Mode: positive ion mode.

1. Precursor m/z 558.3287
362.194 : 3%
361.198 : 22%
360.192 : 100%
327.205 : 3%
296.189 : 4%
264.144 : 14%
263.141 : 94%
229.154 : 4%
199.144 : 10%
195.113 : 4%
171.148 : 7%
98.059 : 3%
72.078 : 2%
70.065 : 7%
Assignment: [M+H]+ of C29H43N5O6; probably CC(C)C(N)C(=O)NC(C(=O)N1CCCC1C(=O)N1CCCC1C(=O)NC(Cc1ccccc1)C(=O)O)C(C)C or a near isomer. Elutes at 157 s.
Possible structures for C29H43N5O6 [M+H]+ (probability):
  0.78 CC(C)C(N)C(=O)NC(C(=O)N1CCCC1C(=O)N1CCCC1C(=O)NC(Cc1ccccc1)C(=O)O)C(C)C
  0.22 other
Peak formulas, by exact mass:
  229.154 = C11H21N2O3+
  199.144 = C10H19N2O2+
  70.065 = C4H8N+

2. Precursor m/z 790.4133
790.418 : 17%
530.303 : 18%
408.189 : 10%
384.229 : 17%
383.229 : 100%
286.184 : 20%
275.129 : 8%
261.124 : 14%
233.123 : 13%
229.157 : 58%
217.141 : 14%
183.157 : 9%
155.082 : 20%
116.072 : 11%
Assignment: Tentatively CCC(C)C(NC(=O)C1CCCN1C(=O)CNC(=O)C1CCCN1C(=O)C(Cc1ccccc1)NC(=O)C1CCCN1C(=O)C(N)Cc1ccc(O)cc1)C(=O)O or a related isomer (C41H55N7O9, [M+H]+). Elutes at 172 s.
Possible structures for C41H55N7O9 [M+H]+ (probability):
  0.55 CCC(C)C(NC(=O)C1CCCN1C(=O)CNC(=O)C1CCCN1C(=O)C(Cc1ccccc1)NC(=O)C1CCCN1C(=O)C(N)Cc1ccc(O)cc1)C(=O)O
  0.06 CCC(C)C(NC(=O)C1CCCN1C(=O)C(Cc1ccccc1)NC(=O)C1CCCN1C(=O)CNC(=O)C1CCCN1C(=O)C(N)Cc1ccc(O)cc1)C(=O)O
  0.39 other
Peak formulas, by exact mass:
  790.418 = precursor
  261.124 = C14H17N2O3+
  233.123 = C8H17N4O4+
  229.157 = C16H21O+
  217.141 = C7H17N6O2+
  155.082 = C7H11N2O2+
  116.072 = C5H10NO2+

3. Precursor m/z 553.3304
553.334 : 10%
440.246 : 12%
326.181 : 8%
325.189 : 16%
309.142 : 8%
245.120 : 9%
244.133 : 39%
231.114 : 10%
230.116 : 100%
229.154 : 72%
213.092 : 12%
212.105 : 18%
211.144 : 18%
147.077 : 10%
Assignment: Likely formula C26H44N6O7 ([M+H]+, ion C26H45N6O7+). A better scan would help confirm this. Elutes at 139 s.
Possible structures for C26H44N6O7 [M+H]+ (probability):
  0.30 CC(C)CC(N)C(=O)N1CCCC1C(=O)NC(C(=O)N1CCCC1C(=O)NC(CCC(N)=O)C(=O)O)C(C)C
  0.06 CCC(C)C(N)C(=O)N1CCCC1C(=O)NC(C(=O)N1CCCC1C(=O)NC(CCC(N)=O)C(=O)O)C(C)C (in silico)
  0.64 other
Peak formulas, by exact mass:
  553.334 = precursor
  440.246 = C20H34N5O6+ (C6H11NO lost)
  326.181 = C14H24N5O4+
  325.189 = C15H25N4O4+
  244.133 = C15H18NO2+
  231.114 = C13H15N2O2+
  229.154 = C11H21N2O3+
  211.144 = C11H19N2O2+
  147.077 = C5H11N2O3+

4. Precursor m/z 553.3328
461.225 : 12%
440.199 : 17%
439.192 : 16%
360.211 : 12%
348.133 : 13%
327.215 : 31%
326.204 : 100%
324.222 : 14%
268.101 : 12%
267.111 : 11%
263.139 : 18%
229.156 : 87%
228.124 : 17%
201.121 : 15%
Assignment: Tentatively CCC(C)C(NC(=O)C(N)CC(N)=O)C(=O)N1CCCC1C(=O)N1CCCC1C(=O)NC(CC(C)C)C(=O)O or a related isomer (C26H44N6O7, [M+H]+). A better scan would help confirm this. Elutes at 161 s.
Possible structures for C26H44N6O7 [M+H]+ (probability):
  0.28 CCC(C)C(NC(=O)C(N)CC(N)=O)C(=O)N1CCCC1C(=O)N1CCCC1C(=O)NC(CC(C)C)C(=O)O
  0.08 CCC(C)C(NC(=O)C1CCCN1C(=O)C1CCCN1C(=O)C(NC(=O)C(N)CC(N)=O)C(C)CC)C(=O)O (in silico)
  0.64 other
Peak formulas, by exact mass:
  439.192 = C18H27N6O7+ (C8H18 lost)
  324.222 = C12H30N5O5+
  263.139 = C14H19N2O3+
  229.156 = C11H21N2O3+

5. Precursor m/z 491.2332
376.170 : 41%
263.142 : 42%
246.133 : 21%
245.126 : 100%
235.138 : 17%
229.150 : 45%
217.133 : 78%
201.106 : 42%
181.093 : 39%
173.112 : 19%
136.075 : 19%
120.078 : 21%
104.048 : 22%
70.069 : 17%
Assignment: Tentative composition C24H35N4O5S+. Elutes at 160 s.
Possible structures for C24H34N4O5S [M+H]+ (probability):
  0.11 CSCCC(N)C(=O)N1CCCC1C(=O)NC(Cc1ccccc1)C(=O)N1CCCC1C(=O)O (in silico)
  0.89 other
Peak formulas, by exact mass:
  376.170 = C19H26N3O3S+ (C5H9NO2 lost)
  229.150 = C10H21N4S+
  217.133 = C13H17N2O+
  201.106 = C9H17N2OS+
  181.093 = C4H13N4O4+
  173.112 = C8H17N2S+
  136.075 = C8H10NO+
  120.078 = C3H10N3O2+
  104.048 = C7H6N+

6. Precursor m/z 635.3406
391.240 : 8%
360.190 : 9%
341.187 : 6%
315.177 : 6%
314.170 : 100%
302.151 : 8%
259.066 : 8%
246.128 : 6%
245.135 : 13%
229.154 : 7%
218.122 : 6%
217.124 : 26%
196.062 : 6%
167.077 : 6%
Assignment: Tentative composition C30H47N6O9+. A better scan would help confirm this. Elutes at 143 s.
Peak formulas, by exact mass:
  246.128 = C18H16N+
  229.154 = C11H21N2O3+
  217.124 = C14H17O2+

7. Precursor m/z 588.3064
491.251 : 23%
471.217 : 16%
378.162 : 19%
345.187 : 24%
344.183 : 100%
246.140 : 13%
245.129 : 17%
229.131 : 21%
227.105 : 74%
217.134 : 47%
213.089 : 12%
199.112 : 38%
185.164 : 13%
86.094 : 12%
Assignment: Likely formula C29H41N5O8 ([M+H]+, ion C29H42N5O8+). A better scan would help confirm this. Elutes at 158 s.
Peak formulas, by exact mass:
  491.251 = C24H35N4O7+ (C5H7NO lost)
  471.217 = C25H31N2O7+ (C4H11N3O lost)
  245.129 = C14H17N2O2+
  217.134 = C13H17N2O+
  199.112 = C14H15O+
  185.164 = C10H21N2O+

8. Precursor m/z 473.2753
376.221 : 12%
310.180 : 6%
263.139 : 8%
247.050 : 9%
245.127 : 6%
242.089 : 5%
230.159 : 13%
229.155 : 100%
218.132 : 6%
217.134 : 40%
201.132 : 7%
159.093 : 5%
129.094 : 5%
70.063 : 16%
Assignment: Likely formula C25H36N4O5 ([M+H]+, ion C25H37N4O5+). A better scan would help confirm this. Elutes at 161 s.
Possible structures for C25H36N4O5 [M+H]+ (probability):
  0.17 CCC(C)C(NC(=O)C1CCCN1C(=O)C(Cc1ccccc1)NC(=O)C1CCCN1)C(=O)O (in silico)
  0.03 CC(C)CC(NC(=O)C1CCCN1C(=O)C(Cc1ccccc1)NC(=O)C1CCCN1)C(=O)O (in silico)
  0.80 other
Peak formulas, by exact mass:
  376.221 = C20H30N3O4+ (C5H7NO lost)
  310.180 = C20H24NO2+ (C5H13N3O3 lost)
  263.139 = C14H19N2O3+
  229.155 = C11H21N2O3+
  217.134 = C13H17N2O+
  201.132 = C8H17N4O2+
  159.093 = C10H11N2+
  70.063 = C4H8N+

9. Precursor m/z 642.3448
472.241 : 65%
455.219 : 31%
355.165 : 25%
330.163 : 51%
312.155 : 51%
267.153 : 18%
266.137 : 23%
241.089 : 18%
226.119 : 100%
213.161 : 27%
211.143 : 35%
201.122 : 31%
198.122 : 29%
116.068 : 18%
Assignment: Tentative composition C28H48N7O10+. A better scan would help confirm this. Elutes at 140 s.
Peak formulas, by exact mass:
  455.219 = C25H31N2O6+ (C3H17N5O4 lost)
  355.165 = C15H23N4O6+
  267.153 = C10H23N2O6+
  226.119 = C10H16N3O3+
  201.122 = C9H17N2O3+

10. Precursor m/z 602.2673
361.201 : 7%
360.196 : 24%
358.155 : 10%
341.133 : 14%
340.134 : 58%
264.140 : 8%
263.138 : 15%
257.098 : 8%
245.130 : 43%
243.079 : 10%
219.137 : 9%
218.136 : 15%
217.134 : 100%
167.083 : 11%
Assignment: Likely formula C29H39N5O7S ([M+H]+, ion C29H40N5O7S+). A better scan would help confirm this. Elutes at 177 s.
Possible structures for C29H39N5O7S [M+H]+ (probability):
  0.16 CSCCC(NC(=O)C1CCC(=O)N1)C(=O)N1CCCC1C(=O)NC(Cc1ccccc1)C(=O)N1CCCC1C(=O)O (in silico)
  0.84 other
Peak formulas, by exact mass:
  217.134 = C13H17N2O+

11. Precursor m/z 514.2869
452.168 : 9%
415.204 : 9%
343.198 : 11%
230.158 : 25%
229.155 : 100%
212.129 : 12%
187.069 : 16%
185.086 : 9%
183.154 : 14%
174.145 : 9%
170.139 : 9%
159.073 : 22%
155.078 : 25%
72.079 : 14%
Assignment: Likely formula C23H39N5O8 ([M+H]+, ion C23H40N5O8+). A better scan would help confirm this. Elutes at 142 s.
Peak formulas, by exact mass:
  415.204 = C19H31N2O8+ (C4H9N3 lost)
  229.155 = C11H21N2O3+
  212.129 = C11H18NO3+
  170.139 = C7H16N5+

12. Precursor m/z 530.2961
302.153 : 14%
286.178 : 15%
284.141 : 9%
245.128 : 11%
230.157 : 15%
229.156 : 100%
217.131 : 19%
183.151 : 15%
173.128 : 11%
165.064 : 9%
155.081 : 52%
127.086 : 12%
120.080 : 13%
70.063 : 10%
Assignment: Tentatively CCC(C)C(NC(=O)C1CCCN1C(=O)CNC(=O)C1CCCN1C(=O)C(N)Cc1ccccc1)C(=O)O or a related isomer (C27H39N5O6, [M+H]+). A better scan would help confirm this. Elutes at 149 s.
Possible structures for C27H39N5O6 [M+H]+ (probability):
  0.29 CCC(C)C(NC(=O)C1CCCN1C(=O)CNC(=O)C1CCCN1C(=O)C(N)Cc1ccccc1)C(=O)O
  0.07 CC(C)CC(NC(=O)C1CCCN1C(=O)CNC(=O)C1CCCN1C(=O)C(N)Cc1ccccc1)C(=O)O (in silico)
  0.03 CCC(C)C(NC(=O)C1CCCN1C(=O)C(Cc1ccccc1)NC(=O)C1CCCN1C(=O)CN)C(=O)O
  0.61 other
Peak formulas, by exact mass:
  302.153 = C16H20N3O3+
  245.128 = C14H17N2O2+
  229.156 = C11H21N2O3+
  183.151 = C10H19N2O+
  173.128 = C8H17N2O2+
  155.081 = C7H11N2O2+
  127.086 = C6H11N2O+
  120.080 = C8H10N+
  70.063 = C4H8N+

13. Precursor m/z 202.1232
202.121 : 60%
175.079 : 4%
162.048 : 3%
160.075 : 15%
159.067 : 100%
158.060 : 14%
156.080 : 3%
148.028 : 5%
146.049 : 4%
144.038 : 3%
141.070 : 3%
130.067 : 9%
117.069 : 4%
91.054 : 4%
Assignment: [M+H]+ of C13H15NO, probably 2-butyl-1H-quinolin-4-one, CCCCc1cc(=O)c2ccccc2[nH]1. Elutes at 166 s.
Possible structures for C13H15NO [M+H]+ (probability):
  0.73 2-butyl-1H-quinolin-4-one, CCCCc1cc(=O)c2ccccc2[nH]1
  0.03 2-(2-methylpropyl)-1H-quinolin-4-one, CC(C)Cc1cc(=O)c2ccccc2[nH]1
  0.24 other
Peak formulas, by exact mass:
  202.121 = precursor
  160.075 = C10H10NO+ (C3H6 lost)
  158.060 = C10H8NO+ (C3H8 lost)
  117.069 = C9H9+ (C4H7NO lost)
  91.054 = C7H7+ (C6H9NO lost)

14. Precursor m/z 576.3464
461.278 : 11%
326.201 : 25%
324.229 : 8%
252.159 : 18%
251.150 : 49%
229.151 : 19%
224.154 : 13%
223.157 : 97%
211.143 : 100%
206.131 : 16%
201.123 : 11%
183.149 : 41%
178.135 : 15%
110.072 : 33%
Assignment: Likely formula C28H45N7O6 ([M+H]+, ion C28H46N7O6+). A better scan would help confirm this. Elutes at 147 s.
Possible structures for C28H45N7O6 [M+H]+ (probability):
  0.28 CC(C)CC(NC(=O)C1CCCN1C(=O)C(CC(C)C)NC(=O)C(N)Cc1cnc[nH]1)C(=O)N1CCCC1C(=O)O
  0.03 CCC(C)C(NC(=O)C1CCCN1C(=O)C(NC(=O)C(N)Cc1cnc[nH]1)C(C)CC)C(=O)N1CCCC1C(=O)O (in silico)
  0.69 other
Peak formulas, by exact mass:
  461.278 = C24H37N4O5+ (C4H9N3O lost)
  211.143 = C11H19N2O2+
  201.123 = C9H17N2O3+
  183.149 = C10H19N2O+
  178.135 = C10H16N3+
  110.072 = C5H8N3+

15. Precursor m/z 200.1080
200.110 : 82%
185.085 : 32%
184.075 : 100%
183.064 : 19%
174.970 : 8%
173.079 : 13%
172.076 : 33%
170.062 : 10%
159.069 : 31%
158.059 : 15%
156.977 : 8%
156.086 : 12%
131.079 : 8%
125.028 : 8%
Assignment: Likely calcium adduct ion: CaC9H20O2+. Elutes at 162 s.

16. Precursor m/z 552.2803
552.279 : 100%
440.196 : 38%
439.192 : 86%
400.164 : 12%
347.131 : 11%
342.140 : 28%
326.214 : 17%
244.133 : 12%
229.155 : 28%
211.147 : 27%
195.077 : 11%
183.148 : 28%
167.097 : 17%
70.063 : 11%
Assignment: Likely formula C27H39N5O6 ([M+Na]+, ion C27H39N5NaO6+). A better scan would help confirm this. Elutes at 168 s.
Possible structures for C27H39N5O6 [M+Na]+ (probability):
  0.04 CC(C)CC(NC(=O)C1CCCN1C(=O)C(Cc1ccccc1)NC(=O)C1CCCN1C(=O)CN)C(=O)O
  0.04 CCC(C)C(NC(=O)C1CCCN1C(=O)C(Cc1ccccc1)NC(=O)C1CCCN1C(=O)CN)C(=O)O
  0.04 CCC(C)C(NC(=O)C1CCCN1C(=O)C(Cc1ccccc1)NC(=O)CNC(=O)C1CCCN1)C(=O)O (in silico)
  0.88 other
Peak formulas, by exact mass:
  552.279 = precursor
  439.192 = C21H28N4NaO5+ (C6H11NO lost)
  70.063 = C4H8N+

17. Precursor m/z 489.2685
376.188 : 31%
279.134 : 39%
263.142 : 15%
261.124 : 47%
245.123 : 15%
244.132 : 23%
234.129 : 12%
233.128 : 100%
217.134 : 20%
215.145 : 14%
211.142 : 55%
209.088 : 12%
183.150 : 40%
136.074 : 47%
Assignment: Tentatively CC(C)CC(N)C(=O)N1CCCC1C(=O)NC(Cc1ccc(O)cc1)C(=O)N1CCCC1C(=O)O or a related isomer (C25H36N4O6, [M+H]+). Elutes at 141 s.
Possible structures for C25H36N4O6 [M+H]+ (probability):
  0.38 CC(C)CC(N)C(=O)N1CCCC1C(=O)NC(Cc1ccc(O)cc1)C(=O)N1CCCC1C(=O)O
  0.06 CCC(C)C(N)C(=O)N1CCCC1C(=O)NC(Cc1ccc(O)cc1)C(=O)N1CCCC1C(=O)O (in silico)
  0.56 other
Peak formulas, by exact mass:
  279.134 = C14H19N2O4+
  263.142 = C19H19O+
  245.123 = C9H17N4O4+
  233.128 = C13H17N2O2+
  217.134 = C13H17N2O+
  215.145 = C15H19O+
  209.088 = C5H13N4O5+
  183.150 = C10H19N2O+

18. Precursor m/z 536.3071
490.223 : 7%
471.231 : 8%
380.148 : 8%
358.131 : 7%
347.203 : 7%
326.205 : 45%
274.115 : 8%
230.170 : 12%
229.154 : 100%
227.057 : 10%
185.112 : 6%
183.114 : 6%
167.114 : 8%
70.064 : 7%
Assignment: Tentative composition C26H42N5O7+. A better scan would help confirm this. Elutes at 179 s.
Peak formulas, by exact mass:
  380.148 = C17H22N3O7+ (C9H20N2 lost)
  274.115 = C9H16N5O5+
  229.154 = C11H21N2O3+
  183.114 = C9H15N2O2+
  167.114 = C4H15N4O3+
  70.064 = C4H8N+

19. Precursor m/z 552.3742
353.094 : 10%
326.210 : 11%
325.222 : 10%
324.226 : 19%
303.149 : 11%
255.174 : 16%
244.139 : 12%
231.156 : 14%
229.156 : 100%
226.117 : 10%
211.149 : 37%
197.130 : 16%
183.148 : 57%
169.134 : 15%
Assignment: Tentative composition C28H50N5O6+. A better scan would help confirm this. Elutes at 172 s.
Possible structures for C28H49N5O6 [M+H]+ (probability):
  0.11 CCC(C)C(N)C(=O)N1CCCC1C(=O)NC(C(=O)N1CCCC1C(=O)NC(C(=O)O)C(C)CC)C(C)CC (in silico)
  0.89 other
Peak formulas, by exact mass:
  326.210 = C16H28N3O4+
  325.222 = C16H29N4O3+
  255.174 = C18H23O+
  244.139 = C9H18N5O3+
  211.149 = C16H19+
  197.130 = C10H17N2O2+
  183.148 = C10H19N2O+
  169.134 = C9H17N2O+

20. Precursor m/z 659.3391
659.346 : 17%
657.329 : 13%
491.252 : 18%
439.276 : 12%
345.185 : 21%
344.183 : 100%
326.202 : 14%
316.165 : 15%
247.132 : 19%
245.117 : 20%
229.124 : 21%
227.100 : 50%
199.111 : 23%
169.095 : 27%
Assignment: Likely formula C32H46N6O9 ([M+H]+, ion C32H47N6O9+). A better scan would help confirm this. Elutes at 153 s.
Possible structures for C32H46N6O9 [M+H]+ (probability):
  0.20 CC(N)C(=O)N1CCCC1C(=O)NC(Cc1ccccc1)C(=O)N1CCCC1C(=O)NC(CCC(=O)O)C(=O)NC(C(=O)O)C(C)C (in silico)
  0.80 other
Peak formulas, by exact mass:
  659.346 = precursor
  326.202 = C11H28N5O6+
  199.111 = C14H15O+

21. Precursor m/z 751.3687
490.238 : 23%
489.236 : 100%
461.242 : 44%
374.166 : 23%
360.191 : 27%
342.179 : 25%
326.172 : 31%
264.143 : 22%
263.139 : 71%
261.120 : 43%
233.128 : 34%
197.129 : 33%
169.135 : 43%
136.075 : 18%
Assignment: [M+H]+ of C38H50N6O10; probably CC(C)C(NC(=O)C1CCCN1C(=O)C(N)Cc1ccc(O)cc1)C(=O)NC(CCC(=O)O)C(=O)N1CCCC1C(=O)NC(Cc1ccccc1)C(=O)O or a near isomer. Elutes at 163 s.
Possible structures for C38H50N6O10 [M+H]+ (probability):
  0.76 CC(C)C(NC(=O)C1CCCN1C(=O)C(N)Cc1ccc(O)cc1)C(=O)NC(CCC(=O)O)C(=O)N1CCCC1C(=O)NC(Cc1ccccc1)C(=O)O
  0.24 other
Peak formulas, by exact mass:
  263.139 = C14H19N2O3+
  261.120 = C9H17N4O5+
  233.128 = C13H17N2O2+
  197.129 = C10H17N2O2+
  169.135 = C9H17N2O+
  136.075 = C8H10NO+

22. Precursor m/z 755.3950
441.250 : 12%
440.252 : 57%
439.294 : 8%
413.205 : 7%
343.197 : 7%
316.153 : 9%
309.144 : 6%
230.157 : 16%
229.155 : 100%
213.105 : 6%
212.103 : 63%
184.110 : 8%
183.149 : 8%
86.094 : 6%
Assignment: Likely formula C33H54N8O12 ([M+H]+, ion C33H55N8O12+). Elutes at 149 s.
Peak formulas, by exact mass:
  229.155 = C11H21N2O3+
  212.103 = C9H14N3O3+
  183.149 = C10H19N2O+

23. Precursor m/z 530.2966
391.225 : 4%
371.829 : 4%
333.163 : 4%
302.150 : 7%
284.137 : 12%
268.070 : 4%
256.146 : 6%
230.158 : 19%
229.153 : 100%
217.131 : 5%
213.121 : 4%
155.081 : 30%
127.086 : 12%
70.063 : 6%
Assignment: Tentative composition C27H40N5O6+. Elutes at 174 s.
Possible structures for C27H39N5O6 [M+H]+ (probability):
  0.14 CCC(C)C(NC(=O)C1CCCN1C(=O)C(Cc1ccccc1)NC(=O)C1CCCN1C(=O)CN)C(=O)O
  0.05 CCC(C)C(NC(=O)C1CCCN1C(=O)C(Cc1ccccc1)NC(=O)CNC(=O)C1CCCN1)C(=O)O (in silico)
  0.03 CC=C(NC(=O)C(C)N)C(=O)NC(Cc1ccccc1)C(=O)N1CCCC1C(=O)NC(CC(C)C)C(=O)O (in silico)
  0.78 other
Peak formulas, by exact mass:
  302.150 = C16H20N3O3+
  256.146 = C15H18N3O+
  229.153 = C11H21N2O3+
  213.121 = C5H17N4O5+
  155.081 = C7H11N2O2+
  127.086 = C6H11N2O+
  70.063 = C4H8N+

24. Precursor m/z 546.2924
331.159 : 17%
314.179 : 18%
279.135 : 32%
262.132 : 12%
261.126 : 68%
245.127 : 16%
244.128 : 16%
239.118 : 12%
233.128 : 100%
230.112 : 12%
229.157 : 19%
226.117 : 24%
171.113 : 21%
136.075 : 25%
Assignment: Tentatively CC(N)C(=O)NC(C(=O)N1CCCC1C(=O)NC(Cc1ccc(O)cc1)C(=O)N1CCCC1C(=O)O)C(C)C or a related isomer (C27H39N5O7, [M+H]+). Likely class: Polypeptides. A better scan would help confirm this. Elutes at 139 s.
Possible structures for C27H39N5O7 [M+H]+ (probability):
  0.56 CC(N)C(=O)NC(C(=O)N1CCCC1C(=O)NC(Cc1ccc(O)cc1)C(=O)N1CCCC1C(=O)O)C(C)C
  0.44 other
Peak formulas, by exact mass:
  331.159 = C13H23N4O6+
  239.118 = C15H15N2O+
  233.128 = C13H17N2O2+
  171.113 = C8H15N2O2+
  136.075 = C8H10NO+

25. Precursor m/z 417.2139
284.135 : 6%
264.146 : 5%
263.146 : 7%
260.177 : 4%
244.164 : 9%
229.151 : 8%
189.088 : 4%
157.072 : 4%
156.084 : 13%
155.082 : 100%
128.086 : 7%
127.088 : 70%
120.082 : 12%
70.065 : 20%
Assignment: Tentative composition C21H29N4O5+. Elutes at 140 s.
Possible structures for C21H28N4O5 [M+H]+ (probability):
  0.11 NCC(=O)N1CCCC1C(=O)NC(Cc1ccccc1)C(=O)N1CCCC1C(=O)O (in silico)
  0.89 other
Peak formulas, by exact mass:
  260.177 = C15H22N3O+ (C6H7NO4 lost)
  244.164 = C11H22N3O3+ (C10H7NO2 lost)
  189.088 = C7H13N2O4+
  157.072 = C5H9N4O2+
  155.082 = C7H11N2O2+
  127.088 = C6H11N2O+
  120.082 = C8H10N+
  70.065 = C4H8N+

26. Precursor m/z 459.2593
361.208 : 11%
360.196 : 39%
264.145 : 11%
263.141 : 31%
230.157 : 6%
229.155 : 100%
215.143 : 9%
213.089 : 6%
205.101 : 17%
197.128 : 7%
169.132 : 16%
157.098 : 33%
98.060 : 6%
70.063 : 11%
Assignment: Tentative composition C24H35N4O5+. A better scan would help confirm this. Elutes at 141 s.
Possible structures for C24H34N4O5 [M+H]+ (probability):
  0.06 CC(C)C(N)C(=O)N1CCCC1C(=O)N1CCCC1C(=O)NC(Cc1ccccc1)C(=O)O (in silico)
  0.04 CC(C)C(NC(=O)C1CCCN1)C(=O)N1CCCC1C(=O)NC(Cc1ccccc1)C(=O)O (in silico)
  0.90 other
Peak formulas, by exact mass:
  229.155 = C11H21N2O3+
  215.143 = C15H19O+
  205.101 = C16H13+
  197.128 = C10H17N2O2+
  169.132 = C9H17N2O+
  157.098 = C7H13N2O2+
  98.060 = C5H8NO+
  70.063 = C4H8N+

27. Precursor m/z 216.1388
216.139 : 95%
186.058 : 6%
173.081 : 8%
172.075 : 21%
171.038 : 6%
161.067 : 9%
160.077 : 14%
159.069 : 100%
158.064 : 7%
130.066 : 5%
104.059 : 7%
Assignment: [M+H]+ of C14H17NO; best candidate, uncertain: Pseudane V, CCCCCc1cc(=O)c2ccccc2[nH]1. Elutes at 191 s.
Possible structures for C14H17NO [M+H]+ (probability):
  0.54 Pseudane V, CCCCCc1cc(=O)c2ccccc2[nH]1
  0.10 2-isopentylquinoline-4-one, CC(C)CCc1cc(=O)c2ccccc2[nH]1
  0.36 other
Peak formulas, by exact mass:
  216.139 = precursor
  172.075 = C11H10NO+ (C3H8 lost)
  160.077 = C10H10NO+ (C4H8 lost)
  130.066 = C9H8N+ (C5H10O lost)

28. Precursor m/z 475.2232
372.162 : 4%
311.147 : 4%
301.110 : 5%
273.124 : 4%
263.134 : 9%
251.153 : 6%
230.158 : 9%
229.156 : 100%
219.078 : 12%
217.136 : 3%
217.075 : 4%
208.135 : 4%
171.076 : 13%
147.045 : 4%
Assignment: Likely formula C20H34N4O7S ([M+H]+, ion C20H35N4O7S+). A better scan would help confirm this. Elutes at 145 s.
Possible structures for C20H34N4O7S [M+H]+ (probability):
  0.08 CCC(C)C(NC(=O)C1CCCN1C(=O)C(CCSC)NC(=O)C(N)CC(=O)O)C(=O)O (in silico)
  0.03 CSCCC(NC(=O)C(N)CC(=O)O)C(=O)N1CCCC1C(=O)NC(CC(C)C)C(=O)O (in silico)
  0.89 other
Peak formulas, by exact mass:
  171.076 = C7H11N2O3+

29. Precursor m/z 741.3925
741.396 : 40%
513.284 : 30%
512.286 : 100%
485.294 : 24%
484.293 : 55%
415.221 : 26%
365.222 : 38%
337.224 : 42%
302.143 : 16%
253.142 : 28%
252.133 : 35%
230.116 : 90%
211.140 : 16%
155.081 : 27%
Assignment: Tentative composition C36H53N8O9+. Elutes at 153 s.
Possible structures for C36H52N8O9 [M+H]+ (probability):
  0.31 CCC(C)C(NC(=O)C1CCCN1C(=O)CNC(=O)C1CCCN1C(=O)C(N)Cc1ccccc1)C(=O)N1CCCC1C(=O)NC(CC(N)=O)C(=O)O
  0.69 other
Peak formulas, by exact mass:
  741.396 = precursor
  155.081 = C7H11N2O2+

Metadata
Sample origin: Pseudomonas aeruginosa
Mass spectrometer: microTOF LC
Genotype: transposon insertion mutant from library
Extract: ethyl acetate/methanol
Strain: PA14
Data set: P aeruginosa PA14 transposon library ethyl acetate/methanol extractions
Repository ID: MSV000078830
